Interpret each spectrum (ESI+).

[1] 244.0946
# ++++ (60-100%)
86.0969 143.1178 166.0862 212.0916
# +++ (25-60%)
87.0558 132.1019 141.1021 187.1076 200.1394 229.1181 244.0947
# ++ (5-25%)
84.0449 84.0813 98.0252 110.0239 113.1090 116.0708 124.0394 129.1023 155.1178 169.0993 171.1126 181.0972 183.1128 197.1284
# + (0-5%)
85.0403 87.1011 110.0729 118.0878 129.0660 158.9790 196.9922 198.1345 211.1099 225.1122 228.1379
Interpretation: Tentative composition C9H19KNO4+. This ion alone may not settle the call. Some main peaks are unassigned, so the spectrum may be mixed. tR 36 s.

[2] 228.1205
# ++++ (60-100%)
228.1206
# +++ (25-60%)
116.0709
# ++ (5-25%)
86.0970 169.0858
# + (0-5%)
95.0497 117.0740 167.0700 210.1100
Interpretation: C9H19NNaO4+; most likely C9H19NO4 as [M+Na]+. No structure assigned. This ion alone may not settle the call. tR 37 s.
Fragment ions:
- 86.0970 C5H12N+
- 95.0497 C6H7O+
- 116.0709 C5H10NO2+
- 169.0858 C9H13O3+ loss of H6NNaO
- 210.1100 C9H17NNaO3+ loss of H2O
- 228.1206 C9H19NNaO4+ precursor

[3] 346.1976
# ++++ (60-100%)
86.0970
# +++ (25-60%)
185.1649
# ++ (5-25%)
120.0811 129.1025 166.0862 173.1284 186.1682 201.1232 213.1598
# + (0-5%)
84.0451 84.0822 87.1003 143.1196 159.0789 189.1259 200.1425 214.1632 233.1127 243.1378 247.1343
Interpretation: C15H28N3O6+; most likely C15H27N3O6 as [M+H]+. No structure assigned. Likely class: Polypeptides. tR 38 s.
Possible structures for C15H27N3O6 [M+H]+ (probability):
- Val-Leu-Asp, CC(C)CC(NC(=O)C(N)C(C)C)C(=O)NC(CC(=O)O)C(=O)O 0.11
- Val-Ile-Asp, CCC(C)C(NC(=O)C(N)C(C)C)C(=O)NC(CC(=O)O)C(=O)O 0.05
- Leu-Val-Asp, CC(C)CC(N)C(=O)NC(C(=O)NC(CC(=O)O)C(=O)O)C(C)C 0.03
- something else 0.81
Fragment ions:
- 84.0451 C4H6NO+
- 86.0970 C5H12N+
- 120.0811 C8H10N+
- 129.1025 C6H13N2O+
- 166.0862 C9H12NO2+
- 173.1284 C8H17N2O2+
- 185.1649 C10H21N2O+
- 200.1425 C14H18N+
- 201.1232 C9H17N2O3+
- 213.1598 C11H21N2O2+
- 233.1127 C9H17N2O5+

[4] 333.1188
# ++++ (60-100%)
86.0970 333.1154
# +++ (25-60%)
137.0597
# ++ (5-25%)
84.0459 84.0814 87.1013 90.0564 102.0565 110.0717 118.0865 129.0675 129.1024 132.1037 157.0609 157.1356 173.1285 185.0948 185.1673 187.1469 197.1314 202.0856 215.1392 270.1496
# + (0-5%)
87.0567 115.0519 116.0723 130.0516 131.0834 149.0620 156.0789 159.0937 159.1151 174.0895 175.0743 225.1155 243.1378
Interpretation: By mass alone: 157.0609 C6H9N2O3+, 129.1024 C6H13N2O+, 118.0865 C5H12NO2+, 86.0970 C5H12N+, 84.0814 C5H10N+. Often a marker: 86.0970 (leucine or isoleucine immonium); isomers are possible. No formula scored well. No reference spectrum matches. tR 39 s.

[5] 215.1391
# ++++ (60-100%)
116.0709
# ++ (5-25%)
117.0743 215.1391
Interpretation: C10H19N2O3+; most likely C10H18N2O3 as [M+H]+. No structure assigned. This scan alone may not settle the call. tR 39 s.
Fragment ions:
- 116.0709 C5H10NO2+ loss of C5H9NO
- 215.1391 C10H19N2O3+ precursor

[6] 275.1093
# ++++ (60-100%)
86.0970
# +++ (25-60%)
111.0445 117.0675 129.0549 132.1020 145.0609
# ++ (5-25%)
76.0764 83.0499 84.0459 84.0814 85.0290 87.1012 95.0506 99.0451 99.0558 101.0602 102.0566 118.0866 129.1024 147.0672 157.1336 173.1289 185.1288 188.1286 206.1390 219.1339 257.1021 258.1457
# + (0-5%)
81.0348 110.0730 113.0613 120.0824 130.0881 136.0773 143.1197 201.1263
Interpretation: By mass alone: 111.0445 C6H7O2+, 101.0602 C5H9O2+, 85.0290 C4H5O2+, 83.0499 C5H7O+. No formula scored well. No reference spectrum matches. tR 39 s.

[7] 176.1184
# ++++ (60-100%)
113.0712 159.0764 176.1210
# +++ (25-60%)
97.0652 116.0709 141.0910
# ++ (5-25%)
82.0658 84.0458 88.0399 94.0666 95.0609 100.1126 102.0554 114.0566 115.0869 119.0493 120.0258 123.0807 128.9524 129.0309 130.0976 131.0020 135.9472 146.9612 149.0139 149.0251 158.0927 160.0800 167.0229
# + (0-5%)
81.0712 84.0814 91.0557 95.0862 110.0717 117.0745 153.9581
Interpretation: By mass alone: 123.0807 C8H11O+, 97.0652 C6H9O+, 95.0609 C5H7N2+, 82.0658 C5H8N+. No formula scored well. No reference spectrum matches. tR 40 s.

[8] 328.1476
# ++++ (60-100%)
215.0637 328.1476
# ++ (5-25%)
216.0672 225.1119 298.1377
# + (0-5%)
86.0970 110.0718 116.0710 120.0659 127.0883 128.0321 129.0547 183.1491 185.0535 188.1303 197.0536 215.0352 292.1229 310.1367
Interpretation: Tentative composition C12H23N3NaO6+. tR 40 s.
Fragment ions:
- 86.0970 C5H12N+
- 110.0718 C5H8N3+
- 116.0710 C5H10NO2+
- 120.0659 C4H10NO3+
- 128.0321 C3H7NNaO3+
- 129.0547 C6H9O3+
- 183.1491 C10H19N2O+
- 185.0535 C5H10N2NaO4+
- 197.0536 C6H10N2NaO4+
- 215.0637 C6H12N2NaO5+
- 225.1119 C10H15N3O3+•
- 298.1377 C11H21N3NaO5+ loss of CH2O
- 310.1367 C12H21N3NaO5+ loss of H2O
- 328.1476 C12H23N3NaO6+ precursor

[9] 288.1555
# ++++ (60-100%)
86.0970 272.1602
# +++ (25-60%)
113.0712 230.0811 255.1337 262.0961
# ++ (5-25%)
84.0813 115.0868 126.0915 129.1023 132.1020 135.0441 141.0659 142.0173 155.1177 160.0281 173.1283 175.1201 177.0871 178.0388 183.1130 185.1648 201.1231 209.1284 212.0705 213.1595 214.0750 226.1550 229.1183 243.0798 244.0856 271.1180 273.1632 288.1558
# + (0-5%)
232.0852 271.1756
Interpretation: Tentative composition C12H22N3O5+. This ion alone may not settle the call. tR 41 s.
Fragment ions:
- 84.0813 C5H10N+
- 86.0970 C5H12N+
- 113.0712 C5H9N2O+
- 115.0868 C5H11N2O+
- 126.0915 C7H12NO+
- 129.1023 C6H13N2O+
- 132.1020 C6H14NO2+
- 135.0441 C8H7O2+
- 141.0659 C6H9N2O2+
- 155.1177 C8H15N2O+
- 173.1283 C8H17N2O2+
- 177.0871 C6H13N2O4+
- 183.1130 C9H15N2O2+
- 185.1648 C10H21N2O+
- 201.1231 C9H17N2O3+ loss of C3H5NO2
- 209.1284 C11H17N2O2+ loss of CH5NO3
- 213.1595 C11H21N2O2+ loss of CHNO3
- 226.1550 C11H20N3O2+ loss of CH2O3
- 229.1183 C10H17N2O4+ loss of C2H5NO
- 288.1558 C12H22N3O5+ precursor

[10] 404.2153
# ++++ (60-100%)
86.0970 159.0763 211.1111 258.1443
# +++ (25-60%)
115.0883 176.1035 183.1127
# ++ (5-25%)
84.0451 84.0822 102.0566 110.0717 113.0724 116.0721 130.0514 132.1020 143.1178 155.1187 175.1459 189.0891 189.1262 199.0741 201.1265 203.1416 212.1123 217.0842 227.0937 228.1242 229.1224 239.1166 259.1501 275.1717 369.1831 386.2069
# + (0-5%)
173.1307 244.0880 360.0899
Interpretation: Tentatively CC(C)C(NC(=O)C(N)CCC(=O)O)C(=O)NC(CCCNC(N)=O)C(=O)O or a related isomer (C16H29N5O7, [M+H]+). tR 41 s.
Possible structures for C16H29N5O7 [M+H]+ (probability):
- CC(C)C(NC(=O)C(N)CCC(=O)O)C(=O)NC(CCCNC(N)=O)C(=O)O 0.63
- something else 0.37
Fragment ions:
- 84.0451 C4H6NO+
- 86.0970 C5H12N+
- 110.0717 C5H8N3+
- 132.1020 C6H14NO2+
- 143.1178 C7H15N2O+
- 155.1187 C8H15N2O+
- 159.0763 C6H11N2O3+
- 176.1035 C6H14N3O3+
- 183.1127 C9H15N2O2+
- 189.1262 C11H15N3+•
- 199.0741 C11H9N3O+•
- 228.1242 C11H18NO4+
- 258.1443 C11H20N3O4+
- 275.1717 C11H23N4O4+

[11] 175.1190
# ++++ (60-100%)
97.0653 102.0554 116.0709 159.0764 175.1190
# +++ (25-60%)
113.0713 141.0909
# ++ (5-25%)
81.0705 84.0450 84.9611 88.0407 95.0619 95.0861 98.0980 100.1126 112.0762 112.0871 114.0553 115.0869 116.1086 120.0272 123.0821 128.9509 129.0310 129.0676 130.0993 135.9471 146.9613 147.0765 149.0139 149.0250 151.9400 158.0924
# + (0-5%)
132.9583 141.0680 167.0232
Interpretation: C6H15N4O2+; most likely C6H14N4O2 as [M+H]+. No structure assigned. tR 41 s.

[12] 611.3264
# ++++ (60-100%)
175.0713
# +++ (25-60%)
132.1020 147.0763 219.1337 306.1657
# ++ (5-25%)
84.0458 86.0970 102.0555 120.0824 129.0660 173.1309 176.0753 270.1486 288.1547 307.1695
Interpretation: By mass alone: 147.0763 C5H11N2O3+, 132.1020 C6H14NO2+, 129.0660 C5H9N2O2+, 102.0555 C4H8NO2+, 86.0970 C5H12N+. Often a marker: 86.0970 (leucine or isoleucine immonium); isomers are possible. No formula scored well. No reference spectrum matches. tR 41 s.

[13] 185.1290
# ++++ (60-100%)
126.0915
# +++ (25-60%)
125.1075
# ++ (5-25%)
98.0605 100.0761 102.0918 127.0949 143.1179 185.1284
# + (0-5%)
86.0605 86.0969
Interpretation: C9H17N2O2+; most likely C9H16N2O2 as [M+H]+. No structure assigned. tR 42 s.
Possible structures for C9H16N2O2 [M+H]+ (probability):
- N-[3-(2-oxopyrrolidin-1-yl)propyl]acetamide, CC(=O)NCCCN1CCCC1=O 0.47
- something else 0.53
Fragment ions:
- 98.0605 C5H8NO+ loss of C4H9NO
- 100.0761 C5H10NO+ loss of C4H7NO
- 102.0918 C5H12NO+ loss of C4H5NO
- 125.1075 C7H13N2+ loss of C2H4O2
- 126.0915 C7H12NO+ loss of C2H5NO
- 143.1179 C7H15N2O+ loss of C2H2O
- 185.1284 C9H17N2O2+ precursor

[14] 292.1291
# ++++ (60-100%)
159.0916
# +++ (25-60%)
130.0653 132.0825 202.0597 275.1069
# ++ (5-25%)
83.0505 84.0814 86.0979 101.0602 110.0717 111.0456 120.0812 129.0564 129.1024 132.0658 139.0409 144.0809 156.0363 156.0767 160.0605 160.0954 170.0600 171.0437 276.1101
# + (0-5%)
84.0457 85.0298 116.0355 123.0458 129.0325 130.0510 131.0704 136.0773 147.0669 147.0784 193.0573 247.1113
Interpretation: Tentatively Trp-Ser, NC(Cc1c[nH]c2ccccc12)C(=O)NC(CO)C(=O)O or a related isomer (C14H17N3O4, [M+H]+). Likely class: Carboxylic acids and derivatives. tR 42 s.
Possible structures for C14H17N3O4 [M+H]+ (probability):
- Trp-Ser, NC(Cc1c[nH]c2ccccc12)C(=O)NC(CO)C(=O)O 0.57
- something else 0.43
Fragment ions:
- 84.0814 C5H10N+
- 101.0602 C5H9O2+
- 110.0717 C5H8N3+
- 120.0812 C8H10N+
- 129.0564 C9H7N+•
- 129.1024 C6H13N2O+
- 130.0653 C9H8N+
- 132.0658 C5H10NO3+
- 144.0809 C10H10N+
- 156.0767 C6H10N3O2+
- 159.0916 C10H11N2+
- 160.0605 C6H10NO4+
- 170.0600 C11H8NO+
- 171.0437 C11H7O2+

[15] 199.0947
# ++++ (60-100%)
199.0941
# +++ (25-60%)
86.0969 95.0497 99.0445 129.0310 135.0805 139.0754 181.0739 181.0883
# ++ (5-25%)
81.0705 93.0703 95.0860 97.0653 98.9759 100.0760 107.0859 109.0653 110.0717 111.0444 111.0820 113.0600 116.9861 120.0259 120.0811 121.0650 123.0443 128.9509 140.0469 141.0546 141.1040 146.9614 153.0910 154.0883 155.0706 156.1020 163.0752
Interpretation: By mass alone: 155.0706 C8H11O3+, 135.0805 C9H11O+, 123.0443 C7H7O2+, 121.0650 C8H9O+, 120.0811 C8H10N+. Often a marker: 120.0811 (phenylalanine immonium); isomers are possible. No formula scored well. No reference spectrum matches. tR 44 s.

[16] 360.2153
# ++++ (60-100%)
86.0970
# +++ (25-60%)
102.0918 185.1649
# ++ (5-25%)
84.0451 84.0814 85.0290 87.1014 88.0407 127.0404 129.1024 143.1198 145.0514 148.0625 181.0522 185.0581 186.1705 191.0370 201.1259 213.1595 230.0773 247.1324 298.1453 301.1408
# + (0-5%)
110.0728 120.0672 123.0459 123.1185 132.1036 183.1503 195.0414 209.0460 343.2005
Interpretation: Tentatively Ile-Val-Glu, CCC(C)C(N)C(=O)NC(C(=O)NC(CCC(=O)O)C(=O)O)C(C)C or a related isomer (C16H29N3O6, [M+H]+). tR 45 s.
Possible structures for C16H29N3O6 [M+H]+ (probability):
- Leu-Val-Glu, CC(C)CC(N)C(=O)NC(C(=O)NC(CCC(=O)O)C(=O)O)C(C)C 0.18
- Ile-Val-Glu, CCC(C)C(N)C(=O)NC(C(=O)NC(CCC(=O)O)C(=O)O)C(C)C 0.09
- Val-Leu-Glu, CC(C)CC(NC(=O)C(N)C(C)C)C(=O)NC(CCC(=O)O)C(=O)O 0.04
- something else 0.69
Fragment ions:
- 84.0451 C4H6NO+
- 84.0814 C5H10N+
- 85.0290 C4H5O2+
- 86.0970 C5H12N+
- 102.0918 C5H12NO+
- 129.1024 C6H13N2O+
- 148.0625 C8H8N2O+•
- 185.1649 C10H21N2O+
- 213.1595 C11H21N2O2+
- 230.0773 C8H12N3O5+
- 247.1324 C15H19O3+
- 301.1408 C13H21N2O6+ loss of C3H9N

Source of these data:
Species: Homo sapiens
Mass spectrometer: Q Exactive
Preparation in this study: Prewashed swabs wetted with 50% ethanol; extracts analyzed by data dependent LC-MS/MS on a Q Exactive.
Material: skin and surface swab
Extract: 50% ethanol swab
Data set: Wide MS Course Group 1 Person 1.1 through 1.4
